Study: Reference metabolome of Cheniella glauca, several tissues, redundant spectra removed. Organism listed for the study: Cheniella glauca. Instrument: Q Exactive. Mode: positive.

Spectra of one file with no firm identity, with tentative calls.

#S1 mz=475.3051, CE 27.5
53.0394 9 C4H5+
55.0551 29 C4H7+
67.0550 90 C5H7+
69.0706 22 C5H9+
79.0549 88 C6H7+
81.0340 10 C5H5O+
81.0705 88 C6H9+
83.0498 16 C5H7O+
83.0862 12 C6H11+
91.0548 65 C7H7+
93.0704 100 C7H9+
95.0497 26 C6H7O+
95.0860 42 C7H11+
97.0653 12 C6H9O+
105.0703 41 C8H9+
107.0858 40 C8H11+
109.0651 9 C7H9O+
109.1017 8 C8H13+
117.0700 12 C9H9+
119.0858 22 C9H11+
121.1015 17 C9H13+
129.0699 14 C10H9+
131.0857 10 C10H11+
133.1012 15 C10H13+
135.1169 8 C10H15+
143.0858 8 C11H11+
145.1012 9 C11H13+
147.1167 33 C11H15+
149.1325 27 C11H17+
159.1171 10 C12H15+
161.1323 13 C12H17+
171.1168 26 C13H15+
189.1272 11 C13H17O+
195.1376 8 C12H19O2+
207.1379 32 C13H19O2+
475.3055 76 C28H43O6+ (precursor)
ID: Ion formula probably C28H43O6+. Confidence 0.59.

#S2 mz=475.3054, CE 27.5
53.0394 12 C4H5+
55.0551 30 C4H7+
65.0395 7 C5H5+
67.0551 93 C5H7+
69.0707 24 C5H9+
79.0549 98 C6H7+
81.0342 11 C5H5O+
81.0706 98 C6H9+
83.0499 18 C5H7O+
83.0862 16 C6H11+
91.0548 66 C7H7+
93.0704 100 C7H9+
95.0497 26 C6H7O+
95.0860 35 C7H11+
97.0652 12 C6H9O+
105.0703 42 C8H9+
107.0860 32 C8H11+
111.0809 8 C7H11O+
117.0701 13 C9H9+
119.0859 24 C9H11+
121.1013 17 C9H13+
129.0701 14 C10H9+
131.0857 9 C10H11+
133.1013 15 C10H13+
135.1170 8 C10H15+
143.0856 8 C11H11+
145.1010 11 C11H13+
147.1169 30 C11H15+
149.1326 25 C11H17+
159.1167 10 C12H15+
161.1326 12 C12H17+
171.1169 23 C13H15+
189.1272 11 C13H17O+
195.1379 9 C12H19O2+
207.1381 31 C13H19O2+
475.3056 77 C28H43O6+ (precursor)
ID: Ion formula probably C28H43O6+. Confidence 0.59.

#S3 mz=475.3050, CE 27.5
53.0394 10 C4H5+
55.0551 23 C4H7+
67.0550 92 C5H7+
69.0706 24 C5H9+
79.0549 96 C6H7+
81.0341 10 C5H5O+
81.0705 100 C6H9+
83.0498 16 C5H7O+
83.0861 15 C6H11+
91.0548 65 C7H7+
93.0704 92 C7H9+
95.0496 30 C6H7O+
95.0860 34 C7H11+
97.0652 11 C6H9O+
105.0702 41 C8H9+
107.0859 37 C8H11+
109.0650 9 C7H9O+
111.0808 8 C7H11O+
117.0701 13 C9H9+
119.0857 22 C9H11+
121.1014 17 C9H13+
129.0700 13 C10H9+
131.0856 10 C10H11+
133.1013 14 C10H13+
135.1166 6 C10H15+
143.0854 8 C11H11+
145.1009 9 C11H13+
147.1167 32 C11H15+
149.1325 27 C11H17+
159.1169 9 C12H15+
161.1326 11 C12H17+
171.1168 28 C13H15+
189.1272 11 C13H17O+
195.1380 8 C12H19O2+
207.1379 32 C13H19O2+
475.3055 68 C28H43O6+ (precursor)
ID: Ion formula probably C28H43O6+. Confidence 0.59.

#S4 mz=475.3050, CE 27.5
53.0395 10 C4H5+
55.0551 23 C4H7+
67.0550 100 C5H7+
69.0706 30 C5H9+
69.8777 11
79.0549 100 C6H7+
81.0341 7 C5H5O+
81.0705 93 C6H9+
83.0498 14 C5H7O+
83.0861 17 C6H11+
91.0547 68 C7H7+
93.0704 96 C7H9+
95.0497 31 C6H7O+
95.0860 32 C7H11+
97.0652 12 C6H9O+
105.0703 47 C8H9+
107.0492 12 C7H7O+
107.0859 40 C8H11+
109.0651 9 C7H9O+
111.0807 7 C7H11O+
117.0700 17 C9H9+
119.0857 25 C9H11+
121.1015 15 C9H13+
129.0697 17 C10H9+
131.0855 12 C10H11+
133.1013 12 C10H13+
143.0855 7 C11H11+
145.1009 9 C11H13+
147.1166 36 C11H15+
149.1324 28 C11H17+
159.1167 12 C12H15+
161.1326 11 C12H17+
171.1168 25 C13H15+
189.1269 12 C13H17O+
207.1377 34 C13H19O2+
475.3048 83 C28H43O6+ (precursor)
ID: Ion formula probably C28H43O6+. Confidence 0.59.

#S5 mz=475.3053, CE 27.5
53.0394 11 C4H5+
55.0551 30 C4H7+
67.0550 94 C5H7+
69.0706 26 C5H9+
79.0549 99 C6H7+
81.0341 11 C5H5O+
81.0705 97 C6H9+
83.0498 18 C5H7O+
83.0861 17 C6H11+
91.0547 71 C7H7+
93.0704 100 C7H9+
95.0496 27 C6H7O+
95.0860 39 C7H11+
97.0652 16 C6H9O+
105.0702 41 C8H9+
107.0495 8 C7H7O+
107.0859 38 C8H11+
109.0652 7 C7H9O+
117.0702 13 C9H9+
119.0857 21 C9H11+
121.1013 18 C9H13+
129.0699 17 C10H9+
131.0858 10 C10H11+
133.1013 14 C10H13+
135.1173 7 C10H15+
143.0851 9 C11H11+
145.1015 8 C11H13+
147.1168 35 C11H15+
149.1324 24 C11H17+
159.1167 14 C12H15+
161.1326 14 C12H17+
171.1168 28 C13H15+
189.1273 11 C13H17O+
195.1375 8 C12H19O2+
207.1380 32 C13H19O2+
475.3057 75 C28H43O6+ (precursor)
ID: Ion formula probably C28H43O6+. Confidence 0.59.

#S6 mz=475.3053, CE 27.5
53.0394 8 C4H5+
55.0551 25 C4H7+
67.0550 93 C5H7+
69.0706 25 C5H9+
79.0549 98 C6H7+
81.0342 11 C5H5O+
81.0705 100 C6H9+
83.0498 16 C5H7O+
83.0862 16 C6H11+
91.0547 67 C7H7+
93.0704 95 C7H9+
95.0497 29 C6H7O+
95.0860 38 C7H11+
97.0652 13 C6H9O+
105.0703 44 C8H9+
107.0496 8 C7H7O+
107.0859 40 C8H11+
109.0650 9 C7H9O+
117.0700 15 C9H9+
119.0858 22 C9H11+
121.1014 18 C9H13+
129.0699 16 C10H9+
131.0854 10 C10H11+
133.1012 17 C10H13+
135.1171 9 C10H15+
143.0851 9 C11H11+
145.1012 9 C11H13+
147.1168 34 C11H15+
149.1324 26 C11H17+
159.1169 11 C12H15+
161.1323 10 C12H17+
171.1168 25 C13H15+
189.1277 11 C13H17O+
195.1377 9 C12H19O2+
207.1378 30 C13H19O2+
475.3054 65 C28H43O6+ (precursor)
ID: Ion formula probably C28H43O6+. Confidence 0.59.

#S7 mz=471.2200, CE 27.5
55.0550 1 C4H7+
67.0551 1 C5H7+
69.0706 1 C5H9+
70.9793 1
81.0343 1 C5H5O+
81.0704 2 C6H9+
85.0290 1 C4H5O2+
91.0543 1 C7H7+
95.0860 1 C7H11+
107.0859 1 C8H11+
107.8792 1
109.1014 1 C8H13+
123.0442 1 C7H7O2+
139.0390 1 C7H7O3+
147.0437 2 C9H7O2+
185.0289 1 C4H9O8+
198.1699 1
203.0399 1 C4H11O9+
275.0624 1
291.2690 1
333.0788 2 C11H18NaO10+
335.0945 6 C11H20NaO10+
471.2198 100 C21H36NaO10+ (precursor)
ID: Ion formula probably C21H36NaO10+. Confidence 0.72.

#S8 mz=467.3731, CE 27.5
55.0551 13 C4H7+
57.0343 2
57.0707 37 C4H9+
59.0499 4 C3H7O+
65.0392 2
67.0550 100 C5H7+
69.0706 7 C5H9+
69.0767 1
71.0498 3
71.0863 25 C5H11+
79.0547 3
81.0705 29 C6H9+
83.0862 14 C6H11+
85.0654 2
85.1018 14 C6H13+
91.0548 5 C7H7+
93.0705 4
95.0860 24 C7H11+
97.1015 5 C7H13+
107.0860 2
109.1015 77 C8H13+
110.1051 1
111.0807 2
111.1171 1
119.0858 6 C9H11+
123.1171 3
137.0960 3
137.1322 3
155.1066 2
173.1174 27 C9H17O3+
221.2274 1
239.2371 10 C16H31O+
315.1078 1
467.3732 74 C28H51O5+ (precursor)
ID: Ion formula probably C28H51O5+. Confidence 0.81.
